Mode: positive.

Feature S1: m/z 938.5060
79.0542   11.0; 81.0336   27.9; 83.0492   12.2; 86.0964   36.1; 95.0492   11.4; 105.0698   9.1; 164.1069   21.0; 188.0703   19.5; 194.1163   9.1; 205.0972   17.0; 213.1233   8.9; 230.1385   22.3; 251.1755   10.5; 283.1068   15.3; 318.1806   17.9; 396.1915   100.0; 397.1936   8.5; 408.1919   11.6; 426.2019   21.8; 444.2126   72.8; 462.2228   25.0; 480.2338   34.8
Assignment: Small ions: 164.1069 C10H14NO+, 105.0698 C8H9+, 95.0492 C6H7O+, 86.0964 C5H12N+, 83.0492 C5H7O+, 81.0336 C5H5O+, 79.0542 C6H7+. Possible markers: 86.0964 (leucine or isoleucine immonium). No confident formula. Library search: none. Observed at 164 s.

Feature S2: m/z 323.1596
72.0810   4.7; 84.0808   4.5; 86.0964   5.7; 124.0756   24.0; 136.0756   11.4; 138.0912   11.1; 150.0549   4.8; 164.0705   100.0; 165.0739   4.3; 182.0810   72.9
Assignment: Best ion formula, uncertain: C16H23N2O5+. Observed at 164 s.
Annotated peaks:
  72.0810: C4H10N+
  84.0808: C5H10N+
  86.0964: C5H12N+
  124.0756: C7H10NO+ (loss of C9H13NO4)
  136.0756: C8H10NO+ (loss of C8H13NO4)
  138.0912: C8H12NO+ (loss of C8H11NO4)
  150.0549: C8H8NO2+ (loss of C8H15NO3)
  164.0705: C9H10NO2+ (loss of C7H13NO3)
  182.0810: C9H12NO3+ (loss of C7H11NO2)

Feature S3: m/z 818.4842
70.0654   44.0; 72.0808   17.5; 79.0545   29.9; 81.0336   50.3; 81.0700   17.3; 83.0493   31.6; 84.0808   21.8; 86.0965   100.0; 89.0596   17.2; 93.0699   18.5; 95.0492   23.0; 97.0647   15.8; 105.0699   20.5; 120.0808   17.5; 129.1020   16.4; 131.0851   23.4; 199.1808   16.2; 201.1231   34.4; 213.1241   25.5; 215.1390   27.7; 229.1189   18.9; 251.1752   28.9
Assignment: Small ions: 131.0851 C10H11+, 120.0808 C8H10N+, 105.0699 C8H9+, 97.0647 C6H9O+, 95.0492 C6H7O+, 93.0699 C7H9+, 89.0596 C4H9O2+, 86.0965 C5H12N+, 84.0808 C5H10N+, 83.0493 C5H7O+, 81.0700 C6H9+, 81.0336 C5H5O+, 79.0545 C6H7+, 72.0808 C4H10N+, 70.0654 C4H8N+. Possible markers: 120.0808 (phenylalanine immonium), 89.0596 (polyethylene glycol unit), 86.0965 (leucine or isoleucine immonium). No confident formula. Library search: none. Observed at 164 s.

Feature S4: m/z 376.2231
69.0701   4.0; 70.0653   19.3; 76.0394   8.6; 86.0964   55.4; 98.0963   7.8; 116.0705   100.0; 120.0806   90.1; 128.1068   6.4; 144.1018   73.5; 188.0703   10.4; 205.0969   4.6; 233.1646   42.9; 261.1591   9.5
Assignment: Tentatively Ile-Phe-Pro, CCC(C)C(N)C(=O)NC(Cc1ccccc1)C(=O)N1CCCC1C(=O)O or a related isomer (C20H29N3O4, [M+H]+). Observed at 164 s.
Annotated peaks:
  69.0701: C5H9+
  70.0653: C4H8N+
  76.0394: C2H6NO2+
  86.0964: C5H12N+
  98.0963: C6H12N+
  116.0705: C5H10NO2+
  120.0806: C8H10N+
  128.1068: C7H14NO+
  144.1018: C7H14NO2+
  188.0703: C11H10NO2+ (loss of C9H20N2O2)
  205.0969: C11H13N2O2+ (loss of C9H17NO2)
  233.1646: C14H21N2O+ (loss of C6H9NO3)
  261.1591: C15H21N2O2+ (loss of C5H9NO2)

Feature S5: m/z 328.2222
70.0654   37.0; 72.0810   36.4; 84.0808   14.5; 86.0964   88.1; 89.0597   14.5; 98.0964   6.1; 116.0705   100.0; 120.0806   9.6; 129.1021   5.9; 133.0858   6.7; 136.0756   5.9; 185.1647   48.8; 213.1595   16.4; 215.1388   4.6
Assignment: Tentatively Leu-Val-Pro, CC(C)CC(N)C(=O)NC(C(=O)N1CCCC1C(=O)O)C(C)C or a related isomer (C16H29N3O4, [M+H]+). Class: Carboxylic acids and derivatives. Observed at 165 s.
Annotated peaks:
  70.0654: C4H8N+
  72.0810: C4H10N+
  84.0808: C5H10N+
  86.0964: C5H12N+
  98.0964: C6H12N+
  116.0705: C5H10NO2+
  120.0806: C8H10N+
  129.1021: C6H13N2O+ (loss of C10H17NO3)
  136.0756: C8H10NO+ (loss of C8H20N2O3)
  185.1647: C10H21N2O+ (loss of C6H9NO3)
  213.1595: C11H21N2O2+ (loss of C5H9NO2)
  215.1388: C10H19N2O3+ (loss of C6H11NO)
Ranked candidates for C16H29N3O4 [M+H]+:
  0.10 Ile-Val-Pro, CCC(C)C(N)C(=O)NC(C(=O)N1CCCC1C(=O)O)C(C)C
  0.08 Val-Ile-Pro, CCC(C)C(NC(=O)C(N)C(C)C)C(=O)N1CCCC1C(=O)O
  0.06 Leu-Val-Pro, CC(C)CC(N)C(=O)NC(C(=O)N1CCCC1C(=O)O)C(C)C
  0.04 Val-Leu-Pro, CC(C)CC(NC(=O)C(N)C(C)C)C(=O)N1CCCC1C(=O)O
  0.72 something else

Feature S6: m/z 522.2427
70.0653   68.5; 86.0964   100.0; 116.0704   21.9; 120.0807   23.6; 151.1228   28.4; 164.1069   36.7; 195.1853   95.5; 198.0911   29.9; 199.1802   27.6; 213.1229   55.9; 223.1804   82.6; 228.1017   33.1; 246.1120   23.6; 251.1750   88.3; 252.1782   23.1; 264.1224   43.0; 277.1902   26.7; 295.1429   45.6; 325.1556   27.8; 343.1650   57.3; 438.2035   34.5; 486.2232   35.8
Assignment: Ion C25H36N3O9+, likely [M+H]+ of C25H35N3O9; structure open. Class: Carboxylic acids and derivatives. This scan alone may not settle the call. Observed at 165 s.
Annotated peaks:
  70.0653: C4H8N+
  86.0964: C5H12N+
  116.0704: C5H10NO2+
  120.0807: C8H10N+
  151.1228: C9H15N2+
  164.1069: C10H14NO+
  195.1853: C12H23N2+
  198.0911: C13H12NO+
  199.1802: C11H23N2O+
  213.1229: C10H17N2O3+
  223.1804: C13H23N2O+
  228.1017: C14H14NO2+
  246.1120: C14H16NO3+
  251.1750: C14H23N2O2+
  264.1224: C14H18NO4+
  277.1902: C16H25N2O2+
  295.1429: C18H19N2O2+
  325.1556: C19H21N2O3+ (loss of C6H15NO6)
  343.1650: C19H23N2O4+ (loss of C6H13NO5)
  438.2035: C24H28N3O5+ (loss of CH8O4)
  486.2232: C25H32N3O7+ (loss of 2 H2O)
Ranked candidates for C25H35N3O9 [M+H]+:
  0.12 O=C(CNC(Cc1ccccc1)C(=O)N1CCCC1C(=O)N1CCCC1C(=O)O)C(O)C(O)C(O)CO (in silico)
  0.03 O=C(O)C1CCCN1C(=O)C1CCCN1C(=O)C(Cc1ccccc1)NCC1(O)OC(CO)C(O)C1O (in silico)
  0.85 something else

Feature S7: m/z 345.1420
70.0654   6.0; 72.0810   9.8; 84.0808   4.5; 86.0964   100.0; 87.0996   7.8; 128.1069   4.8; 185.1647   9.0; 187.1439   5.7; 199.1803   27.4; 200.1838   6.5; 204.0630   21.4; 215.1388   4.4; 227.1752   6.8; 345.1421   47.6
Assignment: Best ion formula, uncertain: C18H21N2O5+. The call may need more than this one scan. Observed at 166 s.
Annotated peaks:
  70.0654: C4H8N+
  72.0810: C4H10N+
  84.0808: C5H10N+
  86.0964: C5H12N+
  128.1069: C7H14NO+
  345.1421: C18H21N2O5+ precursor
Ranked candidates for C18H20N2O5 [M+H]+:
  0.46 Tyr-Tyr, NC(Cc1ccc(O)cc1)C(=O)NC(Cc1ccc(O)cc1)C(=O)O
  0.54 something else

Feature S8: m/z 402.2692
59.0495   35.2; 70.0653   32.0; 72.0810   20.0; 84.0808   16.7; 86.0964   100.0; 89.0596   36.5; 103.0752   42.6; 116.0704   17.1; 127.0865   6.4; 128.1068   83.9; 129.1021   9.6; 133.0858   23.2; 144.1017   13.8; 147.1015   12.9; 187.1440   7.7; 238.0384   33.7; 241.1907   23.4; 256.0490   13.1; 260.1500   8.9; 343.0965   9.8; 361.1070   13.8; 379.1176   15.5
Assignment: Composition C17H40NO9+; not identified further. Class: Organooxygen compounds. This scan alone may not settle the call. Observed at 166 s.
Annotated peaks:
  59.0495: C3H7O+
  89.0596: C4H9O2+
  103.0752: C5H11O2+
  133.0858: C6H13O3+
  147.1015: C7H15O3+

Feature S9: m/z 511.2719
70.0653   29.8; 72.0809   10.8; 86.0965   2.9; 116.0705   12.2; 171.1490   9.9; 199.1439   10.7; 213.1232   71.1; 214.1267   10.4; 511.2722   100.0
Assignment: Small ions: 116.0705 C5H10NO2+, 72.0809 C4H10N+, 70.0653 C4H8N+. Possible markers: 70.0653 (proline immonium). No confident formula. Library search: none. Observed at 166 s.

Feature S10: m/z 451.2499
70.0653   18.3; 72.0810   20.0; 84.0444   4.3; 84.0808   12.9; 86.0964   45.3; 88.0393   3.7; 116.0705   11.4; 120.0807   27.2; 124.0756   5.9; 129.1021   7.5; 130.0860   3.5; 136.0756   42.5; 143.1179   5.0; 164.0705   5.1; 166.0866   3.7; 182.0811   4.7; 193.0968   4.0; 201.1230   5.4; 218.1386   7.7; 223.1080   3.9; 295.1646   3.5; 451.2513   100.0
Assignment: Small ions: 166.0866 C9H12NO2+, 143.1179 C7H15N2O+, 136.0756 C8H10NO+, 129.1021 C6H13N2O+, 124.0756 C7H10NO+, 120.0807 C8H10N+, 116.0705 C5H10NO2+, 88.0393 C3H6NO2+, 86.0964 C5H12N+, 84.0808 C5H10N+, 84.0444 C4H6NO+, 72.0810 C4H10N+, 70.0653 C4H8N+. Possible markers: 136.0756 (tyrosine immonium), 120.0807 (phenylalanine immonium), 86.0964 (leucine or isoleucine immonium). Ranked ion formulas (unconfirmed): C17H35N6O8+ (100% of fragment height). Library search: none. Observed at 167 s.

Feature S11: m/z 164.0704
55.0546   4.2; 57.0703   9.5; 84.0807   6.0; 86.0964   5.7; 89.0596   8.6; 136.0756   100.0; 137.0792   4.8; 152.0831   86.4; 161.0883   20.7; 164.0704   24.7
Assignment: Ion C9H10NO2+, likely [M+H]+ of C9H9NO2; structure open. Observed at 167 s.

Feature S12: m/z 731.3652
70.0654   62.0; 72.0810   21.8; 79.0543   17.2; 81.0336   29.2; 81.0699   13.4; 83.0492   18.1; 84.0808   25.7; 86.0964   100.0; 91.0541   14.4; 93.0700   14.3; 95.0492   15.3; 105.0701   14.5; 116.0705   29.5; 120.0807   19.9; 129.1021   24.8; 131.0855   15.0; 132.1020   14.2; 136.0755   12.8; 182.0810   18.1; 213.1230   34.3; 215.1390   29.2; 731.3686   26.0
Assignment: Small ions: 136.0755 C8H10NO+, 132.1020 C6H14NO2+, 131.0855 C10H11+, 129.1021 C6H13N2O+, 120.0807 C8H10N+, 116.0705 C5H10NO2+, 105.0701 C8H9+, 95.0492 C6H7O+, 93.0700 C7H9+, 91.0541 C7H7+, 86.0964 C5H12N+, 84.0808 C5H10N+, 83.0492 C5H7O+, 81.0699 C6H9+, 81.0336 C5H5O+, 79.0543 C6H7+, 72.0810 C4H10N+, 70.0654 C4H8N+. Possible markers: 120.0807 (phenylalanine immonium), 86.0964 (leucine or isoleucine immonium), 84.0808 (lysine or pipecolate immonium). No confident formula. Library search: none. Observed at 167 s.

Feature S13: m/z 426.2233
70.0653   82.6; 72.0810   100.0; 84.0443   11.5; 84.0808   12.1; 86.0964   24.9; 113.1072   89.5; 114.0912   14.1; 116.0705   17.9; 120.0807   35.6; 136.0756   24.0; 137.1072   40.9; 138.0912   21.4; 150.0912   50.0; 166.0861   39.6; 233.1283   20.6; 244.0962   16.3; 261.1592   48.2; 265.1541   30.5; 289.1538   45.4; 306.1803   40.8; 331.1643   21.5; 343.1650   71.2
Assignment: Small ions: 150.0912 C9H12NO+, 138.0912 C8H12NO+, 137.1072 C8H13N2+, 136.0756 C8H10NO+, 120.0807 C8H10N+, 116.0705 C5H10NO2+, 114.0912 C6H12NO+, 113.1072 C6H13N2+, 86.0964 C5H12N+, 84.0808 C5H10N+, 84.0443 C4H6NO+, 72.0810 C4H10N+, 70.0653 C4H8N+. Possible markers: 136.0756 (tyrosine immonium), 120.0807 (phenylalanine immonium), 86.0964 (leucine or isoleucine immonium). Ranked ion formulas (unconfirmed): C20H32N3O7+ (97% of fragment height). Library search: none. Observed at 168 s.

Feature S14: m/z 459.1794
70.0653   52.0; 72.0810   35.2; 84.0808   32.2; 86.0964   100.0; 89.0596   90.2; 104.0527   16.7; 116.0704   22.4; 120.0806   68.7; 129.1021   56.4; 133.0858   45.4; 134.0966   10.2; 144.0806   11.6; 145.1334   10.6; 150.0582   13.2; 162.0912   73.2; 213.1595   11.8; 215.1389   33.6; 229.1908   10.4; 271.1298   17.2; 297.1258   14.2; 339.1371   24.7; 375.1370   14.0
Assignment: Losses from the precursor: C6H10O5 to 297.1258. Small ions: 145.1334 C7H17N2O+, 144.0806 C10H10N+, 134.0966 C9H12N+, 133.0858 C6H13O3+, 129.1021 C6H13N2O+, 120.0806 C8H10N+, 116.0704 C5H10NO2+, 89.0596 C4H9O2+, 86.0964 C5H12N+, 84.0808 C5H10N+, 72.0810 C4H10N+, 70.0653 C4H8N+. Possible markers: 133.0858 (polyethylene glycol unit), 120.0806 (phenylalanine immonium), 89.0596 (polyethylene glycol unit). Ranked ion formulas (unconfirmed): C20H31N2O8S+ (100% of fragment height). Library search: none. Observed at 168 s.

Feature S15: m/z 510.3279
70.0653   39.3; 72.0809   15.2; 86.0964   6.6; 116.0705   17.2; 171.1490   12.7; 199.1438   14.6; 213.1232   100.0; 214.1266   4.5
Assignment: Tentatively CC(C)C(N)C(=O)NC(C(=O)NC(C(=O)N1CCCC1C(=O)N1CCCC1C(=O)O)C(C)C)C(C)C or a related isomer (C25H43N5O6, [M+H]+). Class: Polypeptides. Observed at 168 s.
Annotated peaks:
  70.0653: C4H8N+
  72.0809: C4H10N+
  86.0964: C5H12N+
  116.0705: C5H10NO2+
  171.1490: C9H19N2O+
  199.1438: C10H19N2O2+
  213.1232: C10H17N2O3+
Ranked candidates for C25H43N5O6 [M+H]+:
  0.66 CC(C)C(N)C(=O)NC(C(=O)NC(C(=O)N1CCCC1C(=O)N1CCCC1C(=O)O)C(C)C)C(C)C
  0.34 something else

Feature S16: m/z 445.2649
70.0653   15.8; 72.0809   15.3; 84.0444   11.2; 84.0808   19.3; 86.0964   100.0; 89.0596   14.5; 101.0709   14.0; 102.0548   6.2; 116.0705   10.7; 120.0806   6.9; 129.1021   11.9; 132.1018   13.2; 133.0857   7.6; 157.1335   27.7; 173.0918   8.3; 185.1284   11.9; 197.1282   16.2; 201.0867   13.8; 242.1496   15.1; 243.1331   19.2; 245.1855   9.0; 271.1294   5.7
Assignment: Ion C20H37N4O7+, likely [M+H]+ of C20H36N4O7; structure open. Observed at 168 s.
Annotated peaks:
  70.0653: C4H8N+
  72.0809: C4H10N+
  84.0444: C4H6NO+
  84.0808: C5H10N+
  86.0964: C5H12N+
  89.0596: C4H9O2+
  101.0709: C4H9N2O+
  102.0548: C4H8NO2+
  116.0705: C5H10NO2+
  120.0806: C8H10N+
  129.1021: C6H13N2O+
  132.1018: C6H14NO2+
  133.0857: C6H13O3+
  157.1335: C8H17N2O+
  173.0918: C7H13N2O3+
  185.1284: C9H17N2O2+
  197.1282: C10H17N2O2+
  201.0867: C8H13N2O4+
  242.1496: C11H20N3O3+
  243.1331: C11H19N2O4+
  245.1855: C12H25N2O3+
  271.1294: C12H19N2O5+ (loss of C8H18N2O2)
Ranked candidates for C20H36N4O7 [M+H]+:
  0.10 CCC(C)C(NC(=O)C(C)NC(=O)C(CCC(=O)O)NC(=O)C(N)CC(C)C)C(=O)O (in silico)
  0.90 something else

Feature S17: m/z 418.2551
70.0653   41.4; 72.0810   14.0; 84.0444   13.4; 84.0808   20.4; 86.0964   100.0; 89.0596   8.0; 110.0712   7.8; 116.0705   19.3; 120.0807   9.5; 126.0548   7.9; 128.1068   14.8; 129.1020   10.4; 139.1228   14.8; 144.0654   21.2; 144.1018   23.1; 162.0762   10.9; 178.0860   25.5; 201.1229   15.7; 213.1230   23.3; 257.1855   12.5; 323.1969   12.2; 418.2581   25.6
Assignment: Small ions: 144.1018 C7H14NO2+, 144.0654 C6H10NO3+, 139.1228 C8H15N2+, 128.1068 C7H14NO+, 126.0548 C6H8NO2+, 120.0807 C8H10N+, 116.0705 C5H10NO2+, 110.0712 C5H8N3+, 89.0596 C4H9O2+, 86.0964 C5H12N+, 84.0808 C5H10N+, 84.0444 C4H6NO+, 72.0810 C4H10N+, 70.0653 C4H8N+. Possible markers: 86.0964 (leucine or isoleucine immonium), 84.0808 (lysine or pipecolate immonium), 70.0653 (proline immonium). Ranked ion formulas (unconfirmed): C19H36N3O7+ (100% of fragment height). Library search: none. Observed at 169 s.

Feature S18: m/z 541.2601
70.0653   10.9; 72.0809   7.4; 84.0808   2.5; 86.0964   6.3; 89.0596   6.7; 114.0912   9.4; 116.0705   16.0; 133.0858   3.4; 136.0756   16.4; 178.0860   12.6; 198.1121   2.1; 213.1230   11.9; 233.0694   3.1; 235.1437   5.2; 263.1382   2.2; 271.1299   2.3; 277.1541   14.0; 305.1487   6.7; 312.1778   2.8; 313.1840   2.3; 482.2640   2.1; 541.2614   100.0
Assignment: Small ions: 136.0756 C8H10NO+, 133.0858 C6H13O3+, 116.0705 C5H10NO2+, 114.0912 C6H12NO+, 89.0596 C4H9O2+, 86.0964 C5H12N+, 84.0808 C5H10N+, 72.0809 C4H10N+, 70.0653 C4H8N+. Possible markers: 136.0756 (tyrosine immonium), 133.0858 (polyethylene glycol unit), 89.0596 (polyethylene glycol unit). No confident formula. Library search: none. Observed at 169 s.

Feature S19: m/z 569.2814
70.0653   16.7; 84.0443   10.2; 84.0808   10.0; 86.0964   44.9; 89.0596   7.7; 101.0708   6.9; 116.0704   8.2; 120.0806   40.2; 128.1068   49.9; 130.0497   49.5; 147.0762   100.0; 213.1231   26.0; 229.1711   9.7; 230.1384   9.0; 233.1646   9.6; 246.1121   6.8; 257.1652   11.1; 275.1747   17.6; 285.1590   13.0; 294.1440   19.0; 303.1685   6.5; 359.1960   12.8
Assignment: Small ions: 147.0762 C5H11N2O3+, 130.0497 C5H8NO3+, 128.1068 C7H14NO+, 120.0806 C8H10N+, 116.0704 C5H10NO2+, 101.0708 C4H9N2O+, 89.0596 C4H9O2+, 86.0964 C5H12N+, 84.0808 C5H10N+, 84.0443 C4H6NO+, 70.0653 C4H8N+. Possible markers: 120.0806 (phenylalanine immonium), 86.0964 (leucine or isoleucine immonium), 70.0653 (proline immonium). Ranked ion formulas (unconfirmed): C26H41N4O10+ (97% of fragment height). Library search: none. Observed at 170 s.

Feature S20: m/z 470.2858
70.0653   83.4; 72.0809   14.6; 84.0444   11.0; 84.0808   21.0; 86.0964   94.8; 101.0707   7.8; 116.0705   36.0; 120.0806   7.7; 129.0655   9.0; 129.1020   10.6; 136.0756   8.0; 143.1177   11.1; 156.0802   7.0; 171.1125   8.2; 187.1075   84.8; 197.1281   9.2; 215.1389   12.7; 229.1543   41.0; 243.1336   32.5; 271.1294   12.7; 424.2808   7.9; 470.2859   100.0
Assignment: Ranked ion formulas (unconfirmed): C23H40N3O7+ (100% of fragment height). Top candidate: [M+H]+ of C23H39N3O7. Assuming C23H40N3O7+: fragment formulas: 424.2808 C22H38N3O5+, 271.1294 C12H19N2O5+, 243.1336 C11H19N2O4+, 229.1543 C11H21N2O3+, 215.1389 C10H19N2O3+, 197.1281 C10H17N2O2+, 187.1075 C8H15N2O3+, 171.1125 C8H15N2O2+, 156.0802 C11H10N+, 143.1177 C7H15N2O+, 136.0756 C8H10NO+, 129.1020 C6H13N2O+, 129.0655 C5H9N2O2+, 120.0806 C8H10N+, 116.0705 C5H10NO2+, 101.0707 C4H9N2O+, 86.0964 C5H12N+, 84.0808 C5H10N+, 84.0444 C4H6NO+, 72.0809 C4H10N+, 70.0653 C4H8N+. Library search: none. Observed at 170 s.

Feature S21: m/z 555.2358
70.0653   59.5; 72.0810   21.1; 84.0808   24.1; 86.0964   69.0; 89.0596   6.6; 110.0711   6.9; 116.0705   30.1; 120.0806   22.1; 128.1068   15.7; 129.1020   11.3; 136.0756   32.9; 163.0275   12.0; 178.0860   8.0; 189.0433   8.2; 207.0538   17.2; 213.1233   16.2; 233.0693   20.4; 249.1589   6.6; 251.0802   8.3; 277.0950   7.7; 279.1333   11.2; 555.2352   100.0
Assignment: Best ion formula, uncertain: C29H36ClN4O5+. Observed at 171 s.
Annotated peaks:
  70.0653: C4H8N+
  72.0810: C4H10N+
  84.0808: C5H10N+
  86.0964: C5H12N+
  110.0711: C5H8N3+
  116.0705: C5H10NO2+
  120.0806: C8H10N+
  128.1068: C7H14NO+
  129.1020: C6H13N2O+
  136.0756: C8H10NO+
  163.0275: C5H8ClN2O2+
  178.0860: C10H12NO2+
  189.0433: C7H10ClN2O2+
  207.0538: C7H12ClN2O3+
  213.1233: C10H17N2O3+
  233.0693: C9H14ClN2O3+
  249.1589: C14H21N2O2+
  277.0950: C11H18ClN2O4+
  279.1333: C14H19N2O4+
  555.2352: C29H36ClN4O5+ precursor

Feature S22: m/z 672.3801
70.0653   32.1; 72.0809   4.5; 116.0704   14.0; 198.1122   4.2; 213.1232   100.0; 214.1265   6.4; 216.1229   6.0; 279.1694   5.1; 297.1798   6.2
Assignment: Small ions: 116.0704 C5H10NO2+, 70.0653 C4H8N+. Possible markers: 70.0653 (proline immonium). No confident formula. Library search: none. Observed at 171 s.

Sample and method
Source: Homo sapiens
Instrument: Q Exactive
Study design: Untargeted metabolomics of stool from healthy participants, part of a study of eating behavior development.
Clinical group: healthy
Extract: ethanol-water (9:1)
Method: C18 RP-UHPLC, Q Exactive, positive mode
Material: stool
Title: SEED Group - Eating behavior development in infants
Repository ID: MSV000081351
